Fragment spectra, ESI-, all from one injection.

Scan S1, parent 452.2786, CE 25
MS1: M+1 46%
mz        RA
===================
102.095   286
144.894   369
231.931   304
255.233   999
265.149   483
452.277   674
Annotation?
Tentatively the lipid LPE 16:0 (C21H44NO7P, [M-H]-). tR 19.7 min.

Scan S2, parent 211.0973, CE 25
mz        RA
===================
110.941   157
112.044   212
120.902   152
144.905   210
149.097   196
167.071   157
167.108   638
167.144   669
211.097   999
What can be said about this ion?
Precursor loses CO2 to 167.108. The spectrum may be mixed. tR 20.6 min.

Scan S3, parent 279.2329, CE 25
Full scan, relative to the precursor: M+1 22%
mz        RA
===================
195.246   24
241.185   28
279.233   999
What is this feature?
Tentative composition C18H31O2-. May be an in-source fragment. tR 24.0 min.

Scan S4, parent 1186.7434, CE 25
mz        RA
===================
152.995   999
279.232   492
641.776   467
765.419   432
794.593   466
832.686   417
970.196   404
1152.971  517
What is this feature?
Tentative composition C63H111O16P2-. The selected precursor is its M+1 isotope peak. tR 20.3 min.

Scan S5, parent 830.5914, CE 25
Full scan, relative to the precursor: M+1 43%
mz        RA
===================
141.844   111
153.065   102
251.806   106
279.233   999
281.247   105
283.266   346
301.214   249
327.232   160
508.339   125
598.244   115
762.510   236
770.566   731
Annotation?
Ion formula C45H85NO10P-; adduct and structure open. This scan alone may not settle the call. tR 20.0 min.

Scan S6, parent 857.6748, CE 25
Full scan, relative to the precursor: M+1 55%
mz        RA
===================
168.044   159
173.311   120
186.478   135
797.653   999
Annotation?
[M+HCOO]- of SM 42:2;O2, C47H93N2O6P. Estimated probability 0.99. tR 21.7 min.
Annotated peaks: m/z 797.653 C46H90N2O6P- loss of C2H4O2

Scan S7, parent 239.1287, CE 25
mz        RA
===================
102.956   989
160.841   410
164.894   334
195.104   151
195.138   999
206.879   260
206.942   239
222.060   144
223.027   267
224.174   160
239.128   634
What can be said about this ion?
Tentative composition C13H19O4-. The call may need more than this one scan. The spectrum may be mixed. tR 20.2 min.

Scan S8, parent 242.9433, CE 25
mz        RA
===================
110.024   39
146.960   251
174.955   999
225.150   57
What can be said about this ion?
Likely inorganic or metal-containing ion. This scan alone may not settle the call. Estimated probability 0.78. The spectrum may be mixed. tR 21.5 min.

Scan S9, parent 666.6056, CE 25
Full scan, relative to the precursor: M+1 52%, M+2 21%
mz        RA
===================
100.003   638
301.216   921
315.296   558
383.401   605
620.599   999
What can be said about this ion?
Tentative composition C41H80NO5-. tR 19.8 min.

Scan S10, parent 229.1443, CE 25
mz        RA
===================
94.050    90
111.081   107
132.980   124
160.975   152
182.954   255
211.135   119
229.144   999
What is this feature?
Tentative composition C12H21O4-. The call may need more than this one scan. The spectrum may be mixed. tR 21.7 min.

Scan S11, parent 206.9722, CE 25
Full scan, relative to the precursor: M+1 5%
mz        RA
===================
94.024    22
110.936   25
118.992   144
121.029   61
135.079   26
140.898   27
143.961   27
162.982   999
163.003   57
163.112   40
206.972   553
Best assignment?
Precursor loses CO2 to 162.982. tR 22.0 min.

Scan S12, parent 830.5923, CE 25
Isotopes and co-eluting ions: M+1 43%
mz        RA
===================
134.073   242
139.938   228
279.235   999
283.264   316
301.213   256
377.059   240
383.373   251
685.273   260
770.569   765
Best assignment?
Ion formula C45H85NO10P-; adduct and structure open. This scan alone may not settle the call. tR 23.1 min.

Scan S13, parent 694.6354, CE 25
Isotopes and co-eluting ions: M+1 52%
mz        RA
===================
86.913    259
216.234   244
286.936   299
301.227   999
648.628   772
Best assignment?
Tentative composition C43H84NO5-. tR 20.5 min.

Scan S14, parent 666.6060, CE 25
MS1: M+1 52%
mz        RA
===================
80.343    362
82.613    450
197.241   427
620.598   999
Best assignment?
Ion formula C41H80NO5-; adduct and structure open. This scan alone may not settle the call. Much of the strong signal is not assigned to this ion. tR 21.8 min.

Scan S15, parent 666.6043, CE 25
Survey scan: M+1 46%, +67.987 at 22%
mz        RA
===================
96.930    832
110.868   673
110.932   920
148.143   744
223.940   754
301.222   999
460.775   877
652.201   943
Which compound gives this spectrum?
Tentative composition C41H80NO5-. This scan alone may not settle the call. Much of the strong signal is not assigned to this ion. tR 22.7 min.

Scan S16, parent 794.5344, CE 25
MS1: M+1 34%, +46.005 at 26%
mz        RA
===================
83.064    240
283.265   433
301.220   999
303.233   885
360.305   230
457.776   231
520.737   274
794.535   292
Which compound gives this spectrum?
Tentative composition C44H77NO9P-. tR 21.3 min.

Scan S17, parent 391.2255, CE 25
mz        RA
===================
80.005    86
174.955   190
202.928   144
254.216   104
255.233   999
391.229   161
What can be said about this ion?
Tentative composition C19H36O6P-. May be an in-source fragment. Estimated probability 0.75. The spectrum may be mixed. tR 22.4 min.
Annotated peaks: m/z 255.233 C16H31O2-; m/z 391.229 C19H36O6P- (precursor)

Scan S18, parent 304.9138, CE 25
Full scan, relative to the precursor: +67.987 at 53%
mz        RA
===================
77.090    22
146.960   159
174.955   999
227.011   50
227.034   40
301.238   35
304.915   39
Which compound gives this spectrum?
Likely inorganic or metal-containing ion. Estimated probability 0.65. tR 23.5 min.

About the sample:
Source: Mus musculus
Acquired on: Thermo Q Exactive Plus Orbitrap
Sample metadata: material: liver; method: negative mode, reversed phase C18; genotype: wild type; treatment: 24 h fasting, no NAC; chromatography: Reversed phase; ACQUITY UPLC CSH C18 (100 x 2.1mm,1.7um)
Project: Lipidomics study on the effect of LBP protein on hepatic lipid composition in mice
